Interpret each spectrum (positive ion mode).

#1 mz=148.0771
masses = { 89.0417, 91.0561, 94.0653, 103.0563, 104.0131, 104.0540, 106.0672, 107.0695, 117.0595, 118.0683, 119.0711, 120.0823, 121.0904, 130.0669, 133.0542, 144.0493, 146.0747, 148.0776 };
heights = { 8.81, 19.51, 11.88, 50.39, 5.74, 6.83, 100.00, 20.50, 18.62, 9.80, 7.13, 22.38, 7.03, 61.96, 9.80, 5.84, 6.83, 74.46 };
ion = ["C4H9S+ (C2H5NO lost)", "C4H11S+ (C2H3NO lost)", "C6H8N+ (H6OS lost)", "C5H11S+ (CH3NO lost)", "", "", "C4H12NS+ (C2H2O lost)", "", "", "C5H12NS+ (CH2O lost)", "", "C5H14NS+ (CO lost)", "", "C6H12NS+ (H2O lost)", "", "", "", ""]
Annotation: Ion formula probably C6H14NOS+. This spectrum alone may not be enough to confirm it. Retention time: 232 s.

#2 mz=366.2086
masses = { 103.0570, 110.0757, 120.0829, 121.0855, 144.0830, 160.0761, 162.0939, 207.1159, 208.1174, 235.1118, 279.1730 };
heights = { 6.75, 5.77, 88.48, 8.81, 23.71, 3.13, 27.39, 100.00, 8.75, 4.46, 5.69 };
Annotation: Candidate ion formulas, none certain: C20H32NO3S+ (59% of fragment height). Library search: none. Retention time: 234 s.

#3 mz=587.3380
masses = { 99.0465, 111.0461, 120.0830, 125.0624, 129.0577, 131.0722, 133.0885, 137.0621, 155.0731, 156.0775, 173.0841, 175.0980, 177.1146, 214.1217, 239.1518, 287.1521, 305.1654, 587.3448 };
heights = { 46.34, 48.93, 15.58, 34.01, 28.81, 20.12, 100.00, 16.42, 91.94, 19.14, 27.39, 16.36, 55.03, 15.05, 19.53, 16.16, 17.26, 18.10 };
ion = ["", "", "", "", "", "", "", "", "", "", "", "", "", "C14H16NO+", "C16H19N2+", "", "C20H21N2O+", ""]
Annotation: Ion formula probably C26H47N6O9+. A better scan would help confirm this. Retention time: 236 s.

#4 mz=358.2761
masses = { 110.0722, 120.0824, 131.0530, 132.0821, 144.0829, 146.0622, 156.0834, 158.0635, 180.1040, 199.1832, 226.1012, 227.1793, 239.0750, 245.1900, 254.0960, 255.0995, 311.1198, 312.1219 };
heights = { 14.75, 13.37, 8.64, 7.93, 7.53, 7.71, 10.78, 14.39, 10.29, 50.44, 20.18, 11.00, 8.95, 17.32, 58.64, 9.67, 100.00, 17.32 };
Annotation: No formula scored well. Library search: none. Retention time: 240 s.

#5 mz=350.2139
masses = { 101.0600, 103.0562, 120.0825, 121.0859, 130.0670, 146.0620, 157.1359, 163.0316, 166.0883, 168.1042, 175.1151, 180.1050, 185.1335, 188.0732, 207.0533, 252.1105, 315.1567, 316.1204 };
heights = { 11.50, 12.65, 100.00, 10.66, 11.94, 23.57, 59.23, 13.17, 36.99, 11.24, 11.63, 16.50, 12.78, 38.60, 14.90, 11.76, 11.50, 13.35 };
ion = ["C5H9O2+", "C5H11S+", "C5H14NS+", "", "C6H12NS+", "C6H12NOS+", "", "", "C6H16NO2S+", "", "C9H19OS+", "C7H18NO2S+", "C11H21S+", "C8H14NO2S+", "", "", "", ""]
Annotation: Ion formula probably C20H32NO2S+. Retention time: 242 s.

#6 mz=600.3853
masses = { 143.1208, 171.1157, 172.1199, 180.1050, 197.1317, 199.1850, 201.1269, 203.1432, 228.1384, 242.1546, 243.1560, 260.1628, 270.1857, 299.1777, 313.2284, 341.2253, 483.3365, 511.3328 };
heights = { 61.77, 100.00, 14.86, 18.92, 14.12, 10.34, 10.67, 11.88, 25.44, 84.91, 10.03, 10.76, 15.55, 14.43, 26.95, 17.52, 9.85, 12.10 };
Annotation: Small ions: 171.1157 C13H15+. No formula scored well. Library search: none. Retention time: 247 s.

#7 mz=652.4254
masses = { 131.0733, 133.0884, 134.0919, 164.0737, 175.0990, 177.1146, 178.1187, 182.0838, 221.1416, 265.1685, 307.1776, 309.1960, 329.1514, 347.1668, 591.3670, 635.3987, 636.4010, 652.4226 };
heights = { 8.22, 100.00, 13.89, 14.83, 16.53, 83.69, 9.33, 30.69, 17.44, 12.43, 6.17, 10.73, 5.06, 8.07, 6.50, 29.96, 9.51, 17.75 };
ion = ["", "", "", "", "", "", "", "", "", "", "", "", "C23H21O2+", "C16H27O8+", "C30H55O11+ (C2H7NO lost)", "C32H59O12+ (NH3 lost)", "", "C32H62NO12+ precursor"]
Annotation: Ion formula probably C32H62NO12+. This spectrum alone may not be enough to confirm it. Retention time: 253 s.

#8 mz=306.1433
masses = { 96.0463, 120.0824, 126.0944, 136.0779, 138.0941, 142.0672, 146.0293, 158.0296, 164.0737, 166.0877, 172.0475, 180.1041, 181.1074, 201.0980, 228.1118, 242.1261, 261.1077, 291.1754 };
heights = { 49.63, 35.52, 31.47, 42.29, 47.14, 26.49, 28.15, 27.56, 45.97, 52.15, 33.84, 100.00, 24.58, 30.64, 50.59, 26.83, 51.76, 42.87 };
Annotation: Neutral losses: CH2O2 + H2O to 242.1261. No formula scored well. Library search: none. Retention time: 253 s.

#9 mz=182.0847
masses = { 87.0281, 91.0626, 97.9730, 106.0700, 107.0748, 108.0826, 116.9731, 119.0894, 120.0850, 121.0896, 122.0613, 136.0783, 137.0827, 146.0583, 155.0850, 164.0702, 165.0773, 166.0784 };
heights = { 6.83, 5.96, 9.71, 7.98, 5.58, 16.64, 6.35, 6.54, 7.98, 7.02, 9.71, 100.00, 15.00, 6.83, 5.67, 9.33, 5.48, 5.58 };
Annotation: Neutral losses: CH2O2 to 136.0783. Candidate ion formulas, none certain: C6H16NO3S+ (29% of fragment height). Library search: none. Retention time: 256 s.

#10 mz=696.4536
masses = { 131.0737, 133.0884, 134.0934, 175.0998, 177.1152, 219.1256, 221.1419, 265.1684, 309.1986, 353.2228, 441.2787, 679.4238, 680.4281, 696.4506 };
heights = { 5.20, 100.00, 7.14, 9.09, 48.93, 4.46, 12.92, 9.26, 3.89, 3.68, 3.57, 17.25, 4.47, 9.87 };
ion = ["", "", "", "", "", "", "", "", "", "", "", "C34H63O13+ (NH3 lost)", "", "C34H66NO13+ precursor"]
Annotation: Ion formula probably C34H66NO13+. This spectrum alone may not be enough to confirm it. Retention time: 259 s.

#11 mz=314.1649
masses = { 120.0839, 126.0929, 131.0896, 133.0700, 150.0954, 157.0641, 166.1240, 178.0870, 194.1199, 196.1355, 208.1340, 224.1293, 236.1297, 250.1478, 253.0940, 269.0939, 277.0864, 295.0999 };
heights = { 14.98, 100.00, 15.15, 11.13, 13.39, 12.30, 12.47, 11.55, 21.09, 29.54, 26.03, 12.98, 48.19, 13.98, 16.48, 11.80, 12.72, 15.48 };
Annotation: Neutral losses: CH2O2 + H2O to 250.1478. No formula scored well. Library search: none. Retention time: 268 s.

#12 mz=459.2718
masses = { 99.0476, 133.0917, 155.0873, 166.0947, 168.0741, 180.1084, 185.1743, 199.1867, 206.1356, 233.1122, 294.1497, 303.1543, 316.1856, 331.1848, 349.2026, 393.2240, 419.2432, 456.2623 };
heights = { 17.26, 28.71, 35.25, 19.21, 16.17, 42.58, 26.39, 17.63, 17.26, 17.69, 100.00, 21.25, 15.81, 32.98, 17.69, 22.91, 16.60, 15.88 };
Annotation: No formula scored well. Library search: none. Retention time: 281 s.

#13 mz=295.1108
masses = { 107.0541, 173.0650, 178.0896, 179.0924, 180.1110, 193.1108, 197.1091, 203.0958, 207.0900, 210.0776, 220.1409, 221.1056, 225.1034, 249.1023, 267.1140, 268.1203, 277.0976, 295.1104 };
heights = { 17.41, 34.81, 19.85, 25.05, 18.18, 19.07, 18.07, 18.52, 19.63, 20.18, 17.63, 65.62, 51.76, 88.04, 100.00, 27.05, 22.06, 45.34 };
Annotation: Neutral losses: CO to 267.1140. Candidate ion formulas, none certain: C14H19N2O3S+ (67% of fragment height). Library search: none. Retention time: 283 s.

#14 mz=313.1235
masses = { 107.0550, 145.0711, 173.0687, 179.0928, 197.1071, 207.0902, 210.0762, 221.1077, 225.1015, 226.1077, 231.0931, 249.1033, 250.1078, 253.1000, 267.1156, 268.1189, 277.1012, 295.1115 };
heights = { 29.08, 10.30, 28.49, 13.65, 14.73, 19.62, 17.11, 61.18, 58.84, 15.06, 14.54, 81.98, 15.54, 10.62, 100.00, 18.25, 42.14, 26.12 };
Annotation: Neutral losses: H2O to 295.1115, 2 H2O to 277.1012. No formula scored well. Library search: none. Retention time: 285 s.

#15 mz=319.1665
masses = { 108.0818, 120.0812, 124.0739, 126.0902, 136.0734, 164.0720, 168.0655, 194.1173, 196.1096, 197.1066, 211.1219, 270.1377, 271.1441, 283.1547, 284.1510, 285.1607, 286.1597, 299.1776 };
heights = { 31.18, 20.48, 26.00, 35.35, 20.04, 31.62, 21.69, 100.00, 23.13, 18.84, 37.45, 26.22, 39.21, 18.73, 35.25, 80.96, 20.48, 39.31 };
ion = ["", "C8H10N+", "C7H10NO+", "C7H12NO+", "", "", "C8H10NO3+", "C11H16NO2+", "C14H14N+", "C13H13N2+", "C14H15N2+", "", "C16H19N2O2+ (CH4O2 lost)", "", "", "", "", ""]
Annotation: Ion formula probably C17H23N2O4+. A better scan would help confirm this. Retention time: 297 s.

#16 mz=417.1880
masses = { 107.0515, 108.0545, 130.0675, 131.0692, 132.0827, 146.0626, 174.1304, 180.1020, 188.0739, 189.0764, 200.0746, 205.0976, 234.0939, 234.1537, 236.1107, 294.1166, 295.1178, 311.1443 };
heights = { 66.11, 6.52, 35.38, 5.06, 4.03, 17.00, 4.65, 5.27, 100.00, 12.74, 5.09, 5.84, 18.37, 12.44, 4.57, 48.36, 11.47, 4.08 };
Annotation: No formula scored well. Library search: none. Retention time: 299 s.

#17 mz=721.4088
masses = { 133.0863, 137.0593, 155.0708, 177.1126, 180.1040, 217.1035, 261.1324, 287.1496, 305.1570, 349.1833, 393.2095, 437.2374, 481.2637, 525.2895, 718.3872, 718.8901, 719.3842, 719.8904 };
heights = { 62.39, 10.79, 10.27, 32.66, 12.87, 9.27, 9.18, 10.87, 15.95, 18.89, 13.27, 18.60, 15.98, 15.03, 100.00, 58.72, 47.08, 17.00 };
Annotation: No formula scored well. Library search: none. Retention time: 304 s.

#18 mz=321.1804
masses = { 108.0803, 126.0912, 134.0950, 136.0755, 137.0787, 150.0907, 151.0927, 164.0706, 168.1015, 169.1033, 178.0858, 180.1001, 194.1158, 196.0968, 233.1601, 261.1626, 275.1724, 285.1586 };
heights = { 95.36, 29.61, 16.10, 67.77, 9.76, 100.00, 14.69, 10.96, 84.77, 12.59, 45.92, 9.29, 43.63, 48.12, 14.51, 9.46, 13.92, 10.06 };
ion = ["C7H10N+", "C7H12NO+", "C9H12N+", "C8H10NO+", "", "C9H12NO+", "", "C9H10NO2+", "C9H14NO2+", "", "C10H12NO2+", "C10H14NO2+", "C11H16NO2+", "C10H14NO3+", "", "", "C16H23N2O2+ (CH2O2 lost)", "C17H21N2O2+ (2 H2O lost)"]
Annotation: C17H25N2O4+; most likely C17H24N2O4 as [M+H]+. No structure assigned. Retention time: 306 s.

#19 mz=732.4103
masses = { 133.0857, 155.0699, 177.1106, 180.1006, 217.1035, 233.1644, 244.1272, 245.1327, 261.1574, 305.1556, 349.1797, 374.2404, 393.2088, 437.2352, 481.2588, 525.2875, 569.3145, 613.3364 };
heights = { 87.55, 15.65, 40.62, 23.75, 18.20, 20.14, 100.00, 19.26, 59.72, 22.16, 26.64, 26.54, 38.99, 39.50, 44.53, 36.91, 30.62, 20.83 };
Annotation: No formula scored well. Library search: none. Retention time: 308 s.

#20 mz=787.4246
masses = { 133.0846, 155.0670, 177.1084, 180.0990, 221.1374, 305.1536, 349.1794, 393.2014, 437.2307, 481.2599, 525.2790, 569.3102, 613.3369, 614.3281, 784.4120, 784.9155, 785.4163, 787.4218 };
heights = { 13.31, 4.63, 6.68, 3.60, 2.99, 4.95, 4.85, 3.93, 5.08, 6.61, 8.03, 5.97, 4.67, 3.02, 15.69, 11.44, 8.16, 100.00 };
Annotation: No formula scored well. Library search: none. Retention time: 313 s.

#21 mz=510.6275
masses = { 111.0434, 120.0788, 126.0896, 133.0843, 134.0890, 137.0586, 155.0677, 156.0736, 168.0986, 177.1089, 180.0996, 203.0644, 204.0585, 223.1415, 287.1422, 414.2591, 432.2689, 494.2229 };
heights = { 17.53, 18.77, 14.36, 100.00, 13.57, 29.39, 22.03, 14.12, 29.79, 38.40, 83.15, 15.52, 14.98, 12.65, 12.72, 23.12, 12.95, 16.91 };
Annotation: No formula scored well. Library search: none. Retention time: 313 s.

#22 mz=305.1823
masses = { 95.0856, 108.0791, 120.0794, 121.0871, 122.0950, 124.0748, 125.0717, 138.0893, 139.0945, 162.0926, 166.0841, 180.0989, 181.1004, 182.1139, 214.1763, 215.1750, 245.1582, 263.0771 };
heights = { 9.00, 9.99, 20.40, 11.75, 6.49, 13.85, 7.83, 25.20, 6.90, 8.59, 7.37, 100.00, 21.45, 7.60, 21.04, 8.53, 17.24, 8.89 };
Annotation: Small ions: 95.0856 C7H11+. No formula scored well. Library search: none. Retention time: 313 s.

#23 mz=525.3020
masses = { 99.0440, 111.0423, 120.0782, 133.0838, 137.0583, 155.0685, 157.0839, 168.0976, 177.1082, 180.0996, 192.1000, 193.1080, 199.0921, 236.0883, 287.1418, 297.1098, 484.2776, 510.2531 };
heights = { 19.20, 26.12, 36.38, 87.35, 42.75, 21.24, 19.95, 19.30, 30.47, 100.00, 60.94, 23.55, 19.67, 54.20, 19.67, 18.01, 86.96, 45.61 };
ion = ["C5H7O2+", "", "", "", "C8H9O2+", "C8H11O3+", "", "C4H14N3O4+", "", "", "C11H14NO2+", "C9H13N4O+", "", "", "", "", "C22H38N5O7+ (C2H3N lost)", ""]
Annotation: Ion formula probably C24H41N6O7+. This spectrum alone may not be enough to confirm it. Retention time: 315 s.

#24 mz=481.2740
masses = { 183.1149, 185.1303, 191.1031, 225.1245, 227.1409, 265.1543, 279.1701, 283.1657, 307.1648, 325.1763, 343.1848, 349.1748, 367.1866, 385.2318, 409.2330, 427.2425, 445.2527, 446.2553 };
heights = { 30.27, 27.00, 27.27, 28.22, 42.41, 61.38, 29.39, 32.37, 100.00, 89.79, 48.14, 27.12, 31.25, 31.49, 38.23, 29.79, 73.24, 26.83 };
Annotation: Ion formula probably C26H41O8+. A better scan would help confirm this. Some main peaks are unassigned, so the spectrum may be mixed. Retention time: 318 s.

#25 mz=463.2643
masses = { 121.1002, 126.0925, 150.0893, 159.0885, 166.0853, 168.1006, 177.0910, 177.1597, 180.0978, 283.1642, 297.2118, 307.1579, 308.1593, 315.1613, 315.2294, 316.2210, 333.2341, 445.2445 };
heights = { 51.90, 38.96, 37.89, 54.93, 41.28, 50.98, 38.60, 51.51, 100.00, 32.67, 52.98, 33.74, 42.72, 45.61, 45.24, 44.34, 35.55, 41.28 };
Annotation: Small ions: 121.1002 C9H13+. No formula scored well. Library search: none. Retention time: 318 s.

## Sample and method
Organism or sample type: Homo sapiens
Mass spectrometer: maXis
Study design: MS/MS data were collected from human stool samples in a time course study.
Material: stool
Method: maXis instrument, MS/MS
Project: Human Stool Study from Human Stool
